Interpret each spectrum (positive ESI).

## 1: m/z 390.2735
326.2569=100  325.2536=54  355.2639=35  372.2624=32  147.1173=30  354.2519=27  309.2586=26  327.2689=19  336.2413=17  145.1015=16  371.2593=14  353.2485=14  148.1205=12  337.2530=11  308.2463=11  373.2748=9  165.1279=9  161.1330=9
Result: Ion formula C24H37O4+; adduct and structure open. The selected precursor is its M+1 isotope peak. Eluted at 16.9 min.

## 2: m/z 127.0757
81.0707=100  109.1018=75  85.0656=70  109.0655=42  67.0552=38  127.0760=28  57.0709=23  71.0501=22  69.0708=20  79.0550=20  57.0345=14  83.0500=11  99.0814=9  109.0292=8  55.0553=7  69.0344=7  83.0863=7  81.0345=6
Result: Ion C7H11O2+, likely [M+H]+ of C7H10O2; structure open. Eluted at 16.2 min.
Assigned peaks: 55.0553 C4H7+ (loss of C3H4O2); 57.0345 C3H5O+ (loss of C4H6O); 57.0709 C4H9+ (loss of C3H2O2); 67.0552 C5H7+ (loss of C2H4O2); 69.0344 C4H5O+ (loss of C3H6O); 69.0708 C5H9+ (loss of C2H2O2); 71.0501 C4H7O+ (loss of C3H4O); 79.0550 C6H7+ (loss of CH4O2); 81.0345 C5H5O+ (loss of C2H6O); 81.0707 C6H9+ (loss of CH2O2); 83.0500 C5H7O+ (loss of C2H4O); 83.0863 C6H11+ (loss of CO2); 85.0656 C5H9O+ (loss of C2H2O); 99.0814 C6H11O+ (loss of CO); 109.0655 C7H9O+ (loss of H2O); 127.0760 C7H11O2+ precursor

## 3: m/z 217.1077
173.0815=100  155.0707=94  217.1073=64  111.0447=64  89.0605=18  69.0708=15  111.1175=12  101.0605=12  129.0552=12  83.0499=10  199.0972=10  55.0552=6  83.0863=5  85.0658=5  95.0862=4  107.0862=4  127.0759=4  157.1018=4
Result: Tentatively Lactone G (AA-DEG), O=C1CCCCC(=O)OCCOCCO1 (C10H16O5, [M+H]+). Eluted at 16.6 min.
Assigned peaks: 55.0552 C4H7+; 69.0708 C5H9+; 83.0499 C5H7O+; 83.0863 C6H11+; 85.0658 C5H9O+; 89.0605 C4H9O2+; 101.0605 C5H9O2+; 111.0447 C6H7O2+; 111.1175 C8H15+; 129.0552 C6H9O3+ (loss of C4H8O2); 155.0707 C8H11O3+ (loss of C2H6O2); 173.0815 C8H13O4+ (loss of C2H4O); 199.0972 C10H15O4+ (loss of H2O); 217.1073 C10H17O5+ precursor
Ranked candidates for C10H16O5 [M+H]+: 0.60 Lactone G (AA-DEG), O=C1CCCCC(=O)OCCOCCO1; 0.40 other

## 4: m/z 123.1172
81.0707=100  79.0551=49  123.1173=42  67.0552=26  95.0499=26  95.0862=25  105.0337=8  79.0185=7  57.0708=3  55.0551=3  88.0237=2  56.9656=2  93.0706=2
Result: Ion formula C9H15+; adduct and structure open. This scan alone may not settle the call. Eluted at 16.4 min.
Assigned peaks: 67.0552 C5H7+ (loss of C4H8); 79.0551 C6H7+ (loss of C3H8); 81.0707 C6H9+ (loss of C3H6); 95.0862 C7H11+ (loss of C2H4); 123.1173 C9H15+ precursor

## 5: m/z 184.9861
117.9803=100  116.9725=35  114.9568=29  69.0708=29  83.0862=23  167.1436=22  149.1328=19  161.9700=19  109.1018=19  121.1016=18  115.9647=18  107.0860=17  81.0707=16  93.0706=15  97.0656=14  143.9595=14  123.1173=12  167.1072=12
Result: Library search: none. Formula: undetermined. Eluted at 16.8 min.

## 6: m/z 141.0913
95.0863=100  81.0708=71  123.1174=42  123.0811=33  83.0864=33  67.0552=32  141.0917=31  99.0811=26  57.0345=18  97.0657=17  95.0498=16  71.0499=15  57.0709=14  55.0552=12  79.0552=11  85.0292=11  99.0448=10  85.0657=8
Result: Ion C8H13O2+, likely [M+H]+ of C8H12O2; structure open. Eluted at 16.6 min.
Assigned peaks: 55.0552 C4H7+ (loss of C4H6O2); 57.0345 C3H5O+ (loss of C5H8O); 57.0709 C4H9+ (loss of C4H4O2); 67.0552 C5H7+ (loss of C3H6O2); 71.0499 C4H7O+ (loss of C4H6O); 79.0552 C6H7+ (loss of C2H6O2); 81.0708 C6H9+ (loss of C2H4O2); 83.0864 C6H11+ (loss of C2H2O2); 85.0292 C4H5O2+ (loss of C4H8); 85.0657 C5H9O+ (loss of C3H4O); 95.0498 C6H7O+ (loss of C2H6O); 95.0863 C7H11+ (loss of CH2O2); 97.0657 C6H9O+ (loss of C2H4O); 99.0448 C5H7O2+ (loss of C3H6); 99.0811 C6H11O+ (loss of C2H2O); 123.0811 C8H11O+ (loss of H2O); 141.0917 C8H13O2+ precursor

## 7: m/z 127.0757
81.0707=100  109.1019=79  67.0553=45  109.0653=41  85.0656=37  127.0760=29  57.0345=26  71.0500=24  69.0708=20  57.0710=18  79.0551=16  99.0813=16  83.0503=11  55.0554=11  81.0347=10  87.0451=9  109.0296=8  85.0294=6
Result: Ion C7H11O2+, likely [M+H]+ of C7H10O2; structure open. Eluted at 16.7 min.
Assigned peaks: 55.0554 C4H7+ (loss of C3H4O2); 57.0345 C3H5O+ (loss of C4H6O); 57.0710 C4H9+ (loss of C3H2O2); 67.0553 C5H7+ (loss of C2H4O2); 69.0708 C5H9+ (loss of C2H2O2); 71.0500 C4H7O+ (loss of C3H4O); 79.0551 C6H7+ (loss of CH4O2); 81.0347 C5H5O+ (loss of C2H6O); 81.0707 C6H9+ (loss of CH2O2); 83.0503 C5H7O+ (loss of C2H4O); 85.0294 C4H5O2+ (loss of C3H6); 85.0656 C5H9O+ (loss of C2H2O); 87.0451 C4H7O2+ (loss of C3H4); 99.0813 C6H11O+ (loss of CO); 109.0653 C7H9O+ (loss of H2O); 127.0760 C7H11O2+ precursor

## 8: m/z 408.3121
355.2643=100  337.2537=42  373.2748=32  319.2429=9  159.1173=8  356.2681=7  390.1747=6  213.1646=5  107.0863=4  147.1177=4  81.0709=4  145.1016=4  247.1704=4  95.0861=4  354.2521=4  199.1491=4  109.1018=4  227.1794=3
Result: [M+NH4]+ of C24H38O4; a weak lead is 7alpha-hydroxy-3-oxo-5beta-cholan-24-oate, CC(CCC(=O)O)C1CCC2C3C(O)CC4CC(=O)CCC4(C)C3CCC12C or something close to it. Class: Steroids and steroid derivatives. Eluted at 16.5 min.
Assigned peaks: 107.0863 C8H11+; 147.1177 C11H15+; 159.1173 C12H15+; 213.1646 C16H21+; 319.2429 C24H31+ (loss of H11NO4); 337.2537 C24H33O+ (loss of H9NO3); 355.2643 C24H35O2+ (loss of 2 H2O + NH3); 373.2748 C24H37O3+ (loss of H2O + NH3)
Ranked candidates for C24H38O4 [M+NH4]+: 0.30 Apocholic acid, CC(CCC(=O)O)C1CCC2=C3CCC4CC(O)CCC4(C)C3CC(O)C21C; 0.12 7alpha-hydroxy-3-oxo-5beta-cholan-24-oate, CC(CCC(=O)O)C1CCC2C3C(O)CC4CC(=O)CCC4(C)C3CCC12C; 0.58 other

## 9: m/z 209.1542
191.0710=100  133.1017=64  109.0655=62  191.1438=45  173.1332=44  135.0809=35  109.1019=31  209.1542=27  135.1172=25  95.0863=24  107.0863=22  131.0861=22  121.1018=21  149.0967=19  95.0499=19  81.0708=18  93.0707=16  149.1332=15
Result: Ion formula C13H21O2+; adduct and structure open. Eluted at 15.8 min.
Assigned peaks: 81.0708 C6H9+; 93.0707 C7H9+; 95.0499 C6H7O+; 95.0863 C7H11+; 107.0863 C8H11+; 109.0655 C7H9O+; 109.1019 C8H13+; 121.1018 C9H13+ (loss of C4H8O2); 131.0861 C10H11+ (loss of C3H10O2); 133.1017 C10H13+ (loss of C3H8O2); 135.0809 C9H11O+ (loss of C4H10O); 135.1172 C10H15+ (loss of C3H6O2); 149.0967 C10H13O+ (loss of C3H8O); 149.1332 C11H17+ (loss of C2H4O2); 173.1332 C13H17+ (loss of 2 H2O); 191.1438 C13H19O+ (loss of H2O); 209.1542 C13H21O2+ precursor

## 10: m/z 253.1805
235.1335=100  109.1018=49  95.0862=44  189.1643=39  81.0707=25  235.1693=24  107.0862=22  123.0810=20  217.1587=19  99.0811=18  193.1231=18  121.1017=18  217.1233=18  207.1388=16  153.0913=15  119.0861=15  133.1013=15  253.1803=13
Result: Ion C15H25O3+, likely [M+H]+ of C15H24O3; structure open. Eluted at 15.9 min.
Assigned peaks: 81.0707 C6H9+; 95.0862 C7H11+; 99.0811 C6H11O+; 107.0862 C8H11+; 109.1018 C8H13+; 119.0861 C9H11+; 121.1017 C9H13+; 123.0810 C8H11O+; 133.1013 C10H13+; 153.0913 C9H13O2+; 189.1643 C14H21+ (loss of CH2O2 + H2O); 193.1231 C12H17O2+ (loss of C3H8O); 207.1388 C13H19O2+ (loss of C2H6O); 253.1803 C15H25O3+ precursor

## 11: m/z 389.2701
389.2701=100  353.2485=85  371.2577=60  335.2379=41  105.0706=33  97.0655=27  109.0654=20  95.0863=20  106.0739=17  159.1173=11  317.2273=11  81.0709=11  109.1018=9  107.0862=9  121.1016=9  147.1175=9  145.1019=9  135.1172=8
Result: Ion formula C24H37O4+; adduct and structure open. Class: Steroids and steroid derivatives. Eluted at 16.0 min.
Assigned peaks: 81.0709 C6H9+; 95.0863 C7H11+; 97.0655 C6H9O+; 105.0706 C8H9+; 107.0862 C8H11+; 109.0654 C7H9O+; 109.1018 C8H13+; 121.1016 C9H13+; 135.1172 C10H15+; 145.1019 C11H13+; 147.1175 C11H15+; 159.1173 C12H15+; 317.2273 C24H29+ (loss of H8O4); 335.2379 C24H31O+ (loss of 3 H2O); 353.2485 C24H33O2+ (loss of 2 H2O); 389.2701 C24H37O4+ precursor
Ranked candidates: 0.30 CC(CCC(=O)O)C1CCC2C3C(=O)C(O)C4CC(O)CCC4(C)C3CCC12C as [M+H-H2O]+; 0.07 9(11),(5beta)-Cholenic acid-3alpha-ol-12-one, CC(CCC(=O)O)C1CCC2C3CCC4CC(O)CCC4(C)C3=CC(=O)C12C as [M+H]+; 0.05 3beta-Hydroxy-11-oxo-5beta-chol-8-en-24-oic Acid, CC(CCC(=O)O)C1CCC2C3=C(C(=O)CC21C)C1(C)CCC(O)CC1CC3 as [M+H]+; 0.04 3,6-Diketocholanic acid, CC(CCC(=O)O)C1CCC2C3CC(=O)C4CC(=O)CCC4(C)C3CCC12C as [M+H]+; 0.54 other

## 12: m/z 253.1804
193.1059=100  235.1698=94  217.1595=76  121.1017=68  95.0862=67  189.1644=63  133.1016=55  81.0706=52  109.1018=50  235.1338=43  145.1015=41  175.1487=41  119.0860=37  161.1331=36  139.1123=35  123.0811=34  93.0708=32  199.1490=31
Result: Ion C15H25O3+, likely [M+H]+ of C15H24O3; structure open. Eluted at 16.5 min.
Assigned peaks: 81.0706 C6H9+; 93.0708 C7H9+; 95.0862 C7H11+; 109.1018 C8H13+; 119.0860 C9H11+; 121.1017 C9H13+; 123.0811 C8H11O+; 133.1016 C10H13+; 139.1123 C9H15O+; 161.1331 C12H17+ (loss of C3H8O3); 175.1487 C13H19+ (loss of C2H6O3); 189.1644 C14H21+ (loss of CH2O2 + H2O); 199.1490 C15H19+ (loss of 3 H2O); 217.1595 C15H21O+ (loss of 2 H2O); 235.1698 C15H23O2+ (loss of H2O)
Ranked candidates for C15H24O3 [M+H]+: 0.07 7-methylidene-10-oxo-4-propan-2-ylundec-5-enoic acid, C=C(C=CC(CCC(=O)O)C(C)C)CCC(C)=O; 0.06 1-oxacyclohexadec-12-ene-2,16-dione, O=C1CCC=CCCCCCCCCCC(=O)O1; 0.03 9-(3,5-dimethylfuran-2-yl)-nonanoic acid, Cc1cc(C)c(CCCCCCCCC(=O)O)o1; 0.84 other

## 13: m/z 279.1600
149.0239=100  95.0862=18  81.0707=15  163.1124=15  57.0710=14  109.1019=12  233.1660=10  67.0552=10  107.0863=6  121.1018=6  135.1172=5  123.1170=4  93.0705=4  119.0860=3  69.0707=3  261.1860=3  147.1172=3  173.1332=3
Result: [M+H]+ of C16H22O4; a weak lead is Dibutyl phthalate, CCCCOC(=O)c1ccccc1C(=O)OCCCC or something close to it. Class: Benzene and substituted derivatives. Eluted at 16.8 min.
Assigned peaks: 57.0710 C4H9+; 67.0552 C5H7+; 81.0707 C6H9+; 93.0705 C7H9+; 95.0862 C7H11+; 107.0863 C8H11+; 109.1019 C8H13+; 121.1018 C9H13+; 123.1170 C9H15+; 135.1172 C10H15+; 149.0239 C8H5O3+; 163.1124 C11H15O+
Ranked candidates for C16H22O4 [M+H]+: 0.65 Dibutyl phthalate, CCCCOC(=O)c1ccccc1C(=O)OCCCC; 0.06 Diisobutyl phthalate, CC(C)COC(=O)c1ccccc1C(=O)OCC(C)C; 0.29 other

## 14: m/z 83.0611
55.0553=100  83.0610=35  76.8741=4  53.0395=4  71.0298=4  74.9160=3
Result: Ion C4H7N2+, likely [M+H]+ of C4H6N2; structure open. Eluted at 16.9 min.

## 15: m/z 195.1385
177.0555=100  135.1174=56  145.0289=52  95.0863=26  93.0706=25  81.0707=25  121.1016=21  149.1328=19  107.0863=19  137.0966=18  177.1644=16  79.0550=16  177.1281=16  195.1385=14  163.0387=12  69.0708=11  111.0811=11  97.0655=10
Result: Ion C12H19O2+, likely [M+H]+ of C12H18O2; structure open. Eluted at 16.4 min.
Assigned peaks: 69.0708 C5H9+; 79.0550 C6H7+; 81.0707 C6H9+; 93.0706 C7H9+; 95.0863 C7H11+; 97.0655 C6H9O+ (loss of C6H10O); 107.0863 C8H11+ (loss of C4H8O2); 111.0811 C7H11O+ (loss of C5H8O); 121.1016 C9H13+ (loss of C3H6O2); 135.1174 C10H15+ (loss of C2H4O2); 137.0966 C9H13O+ (loss of C3H6O); 149.1328 C11H17+ (loss of CH2O2); 177.1281 C12H17O+ (loss of H2O); 195.1385 C12H19O2+ precursor
Ranked candidates for C12H18O2 [M+H]+: 0.18 C=C(C)C1CC=C(C)C(OC(C)=O)C1; 0.05 Myrtenyl acetate, CC(=O)OCC1=CCC2CC1C2(C)C; 0.77 other

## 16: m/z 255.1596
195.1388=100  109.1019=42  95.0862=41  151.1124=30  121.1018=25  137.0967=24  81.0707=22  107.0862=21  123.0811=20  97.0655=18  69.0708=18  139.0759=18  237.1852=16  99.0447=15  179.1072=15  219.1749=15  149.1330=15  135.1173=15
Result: Ion C14H23O4+, likely [M+H]+ of C14H22O4; structure open. This scan alone may not settle the call. Eluted at 15.8 min.
Assigned peaks: 69.0708 C5H9+; 81.0707 C6H9+; 95.0862 C7H11+; 97.0655 C6H9O+; 99.0447 C5H7O2+; 107.0862 C8H11+; 109.1019 C8H13+; 121.1018 C9H13+; 123.0811 C8H11O+; 135.1173 C10H15+; 137.0967 C9H13O+; 139.0759 C8H11O2+; 149.1330 C11H17+; 151.1124 C10H15O+; 179.1072 C11H15O2+ (loss of C3H8O2); 195.1388 C12H19O2+ (loss of C2H4O2)

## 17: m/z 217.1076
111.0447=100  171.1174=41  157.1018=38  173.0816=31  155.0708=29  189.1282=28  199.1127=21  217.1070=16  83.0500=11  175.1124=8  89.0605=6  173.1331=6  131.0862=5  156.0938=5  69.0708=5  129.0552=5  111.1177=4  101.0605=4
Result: Tentative composition C10H17O5+. Eluted at 16.3 min.
Assigned peaks: 69.0708 C5H9+; 83.0500 C5H7O+; 89.0605 C4H9O2+; 101.0605 C5H9O2+; 111.0447 C6H7O2+; 111.1177 C8H15+; 129.0552 C6H9O3+ (loss of C4H8O2); 155.0708 C8H11O3+ (loss of C2H6O2); 173.0816 C8H13O4+ (loss of C2H4O); 217.1070 C10H17O5+ precursor
Ranked candidates: 0.09 Lactone G (AA-DEG), O=C1CCCCC(=O)OCCOCCO1 as [M+H]+; 0.04 bis(2-hydroxyethyl) hexanedioate, O=C(CCCCC(=O)OCCO)OCCO as [M+H-H2O]+; 0.04 6-[2-(2-hydroxyethoxy)ethoxy]-6-oxohexanoic acid, O=C(O)CCCCC(=O)OCCOCCO as [M+H-H2O]+; 0.83 other

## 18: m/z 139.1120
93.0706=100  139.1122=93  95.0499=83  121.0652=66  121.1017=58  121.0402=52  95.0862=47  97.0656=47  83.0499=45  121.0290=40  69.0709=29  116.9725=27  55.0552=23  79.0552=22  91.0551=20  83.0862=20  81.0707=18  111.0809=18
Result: Ion C9H15O+, likely [M+H]+ of C9H14O; structure open. Eluted at 16.4 min.
Assigned peaks: 55.0552 C4H7+ (loss of C5H8O); 69.0709 C5H9+ (loss of C4H6O); 79.0552 C6H7+ (loss of C3H8O); 81.0707 C6H9+ (loss of C3H6O); 83.0499 C5H7O+ (loss of C4H8); 83.0862 C6H11+ (loss of C3H4O); 91.0551 C7H7+ (loss of C2H8O); 93.0706 C7H9+ (loss of C2H6O); 95.0499 C6H7O+ (loss of C3H8); 95.0862 C7H11+ (loss of C2H4O); 97.0656 C6H9O+ (loss of C3H6); 111.0809 C7H11O+ (loss of C2H4); 121.1017 C9H13+ (loss of H2O); 139.1122 C9H15O+ precursor

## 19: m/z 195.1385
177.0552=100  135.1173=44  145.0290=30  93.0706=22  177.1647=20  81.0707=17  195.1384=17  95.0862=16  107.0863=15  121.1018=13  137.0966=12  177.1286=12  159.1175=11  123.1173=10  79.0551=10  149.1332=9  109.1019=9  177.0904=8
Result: Ion formula C12H19O2+; adduct and structure open. Eluted at 16.1 min.
Assigned peaks: 79.0551 C6H7+; 81.0707 C6H9+; 93.0706 C7H9+; 95.0862 C7H11+; 107.0863 C8H11+ (loss of C4H8O2); 109.1019 C8H13+ (loss of C4H6O2); 121.1018 C9H13+ (loss of C3H6O2); 123.1173 C9H15+ (loss of C3H4O2); 135.1173 C10H15+ (loss of C2H4O2); 137.0966 C9H13O+ (loss of C3H6O); 149.1332 C11H17+ (loss of CH2O2); 159.1175 C12H15+ (loss of 2 H2O); 177.1286 C12H17O+ (loss of H2O); 195.1384 C12H19O2+ precursor

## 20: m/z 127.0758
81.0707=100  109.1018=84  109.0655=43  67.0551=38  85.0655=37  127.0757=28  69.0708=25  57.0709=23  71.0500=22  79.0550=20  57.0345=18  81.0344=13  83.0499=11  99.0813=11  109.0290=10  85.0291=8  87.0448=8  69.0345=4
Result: Ion C7H11O2+, likely [M+H]+ of C7H10O2; structure open. Eluted at 16.5 min.
Assigned peaks: 57.0345 C3H5O+ (loss of C4H6O); 57.0709 C4H9+ (loss of C3H2O2); 67.0551 C5H7+ (loss of C2H4O2); 69.0345 C4H5O+ (loss of C3H6O); 69.0708 C5H9+ (loss of C2H2O2); 71.0500 C4H7O+ (loss of C3H4O); 79.0550 C6H7+ (loss of CH4O2); 81.0344 C5H5O+ (loss of C2H6O); 81.0707 C6H9+ (loss of CH2O2); 83.0499 C5H7O+ (loss of C2H4O); 85.0291 C4H5O2+ (loss of C3H6); 85.0655 C5H9O+ (loss of C2H2O); 87.0448 C4H7O2+ (loss of C3H4); 99.0813 C6H11O+ (loss of CO); 109.0655 C7H9O+ (loss of H2O); 127.0757 C7H11O2+ precursor

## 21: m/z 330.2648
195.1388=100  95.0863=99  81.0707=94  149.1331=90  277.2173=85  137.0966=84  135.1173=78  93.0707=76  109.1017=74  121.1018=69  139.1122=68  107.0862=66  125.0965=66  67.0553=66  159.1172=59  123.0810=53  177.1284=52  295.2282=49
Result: Ion C18H36NO4+, likely [M+NH4]+ of C18H32O4; structure open. Eluted at 16.8 min.
Assigned peaks: 67.0553 C5H7+; 81.0707 C6H9+; 93.0707 C7H9+; 95.0863 C7H11+; 107.0862 C8H11+; 109.1017 C8H13+; 121.1018 C9H13+; 123.0810 C8H11O+; 125.0965 C8H13O+; 135.1173 C10H15+; 137.0966 C9H13O+; 139.1122 C9H15O+; 149.1331 C11H17+; 159.1172 C12H15+; 177.1284 C12H17O+; 277.2173 C18H29O2+ (loss of 2 H2O + NH3); 295.2282 C18H31O3+ (loss of H2O + NH3)

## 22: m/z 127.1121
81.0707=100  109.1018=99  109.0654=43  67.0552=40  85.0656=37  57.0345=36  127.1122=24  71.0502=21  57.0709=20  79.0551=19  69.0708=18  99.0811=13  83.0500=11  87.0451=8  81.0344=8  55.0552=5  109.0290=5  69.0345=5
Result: Ion C8H15O+, likely [M+H]+ of C8H14O; structure open. Eluted at 16.7 min.
Assigned peaks: 55.0552 C4H7+ (loss of C4H8O); 57.0345 C3H5O+ (loss of C5H10); 57.0709 C4H9+ (loss of C4H6O); 67.0552 C5H7+ (loss of C3H8O); 69.0345 C4H5O+ (loss of C4H10); 69.0708 C5H9+ (loss of C3H6O); 71.0502 C4H7O+ (loss of C4H8); 79.0551 C6H7+ (loss of C2H8O); 81.0707 C6H9+ (loss of C2H6O); 83.0500 C5H7O+ (loss of C3H8); 85.0656 C5H9O+ (loss of C3H6); 99.0811 C6H11O+ (loss of C2H4); 109.1018 C8H13+ (loss of H2O); 127.1122 C8H15O+ precursor

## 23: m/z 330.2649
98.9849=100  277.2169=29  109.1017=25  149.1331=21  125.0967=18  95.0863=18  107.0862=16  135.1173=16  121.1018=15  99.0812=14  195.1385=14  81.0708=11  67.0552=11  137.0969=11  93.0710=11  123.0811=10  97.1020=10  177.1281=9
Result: Ion C18H36NO4+, likely [M+NH4]+ of C18H32O4; structure open. Eluted at 16.6 min.
Assigned peaks: 67.0552 C5H7+; 81.0708 C6H9+; 93.0710 C7H9+; 95.0863 C7H11+; 97.1020 C7H13+; 99.0812 C6H11O+; 107.0862 C8H11+; 109.1017 C8H13+; 121.1018 C9H13+; 123.0811 C8H11O+; 125.0967 C8H13O+; 135.1173 C10H15+; 137.0969 C9H13O+; 149.1331 C11H17+; 177.1281 C12H17O+; 277.2169 C18H29O2+ (loss of 2 H2O + NH3)

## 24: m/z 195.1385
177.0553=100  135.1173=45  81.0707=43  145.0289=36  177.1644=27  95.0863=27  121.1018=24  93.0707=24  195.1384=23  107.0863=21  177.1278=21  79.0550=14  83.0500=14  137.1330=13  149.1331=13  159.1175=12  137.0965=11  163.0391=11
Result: Ion formula C12H19O2+; adduct and structure open. Eluted at 15.8 min.
Assigned peaks: 79.0550 C6H7+; 81.0707 C6H9+; 83.0500 C5H7O+; 93.0707 C7H9+; 95.0863 C7H11+; 107.0863 C8H11+ (loss of C4H8O2); 121.1018 C9H13+ (loss of C3H6O2); 135.1173 C10H15+ (loss of C2H4O2); 137.0965 C9H13O+ (loss of C3H6O); 137.1330 C10H17+ (loss of C2H2O2); 149.1331 C11H17+ (loss of CH2O2); 159.1175 C12H15+ (loss of 2 H2O); 177.1278 C12H17O+ (loss of H2O); 195.1384 C12H19O2+ precursor

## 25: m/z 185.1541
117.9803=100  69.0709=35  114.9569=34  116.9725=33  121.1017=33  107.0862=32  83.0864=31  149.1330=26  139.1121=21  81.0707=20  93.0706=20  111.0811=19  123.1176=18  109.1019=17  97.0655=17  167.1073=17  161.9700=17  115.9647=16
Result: Ion C11H21O2+, likely [M+H]+ of C11H20O2; structure open. Eluted at 15.8 min.
Assigned peaks: 69.0709 C5H9+; 81.0707 C6H9+; 83.0864 C6H11+; 93.0706 C7H9+ (loss of C4H12O2); 97.0655 C6H9O+ (loss of C5H12O); 107.0862 C8H11+ (loss of C3H10O2); 109.1019 C8H13+ (loss of C3H8O2); 111.0811 C7H11O+ (loss of C4H10O); 121.1017 C9H13+ (loss of C2H8O2); 123.1176 C9H15+ (loss of C2H6O2); 139.1121 C9H15O+ (loss of C2H6O); 149.1330 C11H17+ (loss of 2 H2O)

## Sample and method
Source given for the study: C57BL/6
MS platform: Q-Exactive
Study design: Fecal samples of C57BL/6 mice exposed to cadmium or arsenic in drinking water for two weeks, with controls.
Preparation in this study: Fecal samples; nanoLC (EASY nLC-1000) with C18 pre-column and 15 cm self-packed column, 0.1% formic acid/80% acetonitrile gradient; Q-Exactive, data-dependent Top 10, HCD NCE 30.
Sample metadata: method: nanoLC Q-Exactive positive DDA
Project: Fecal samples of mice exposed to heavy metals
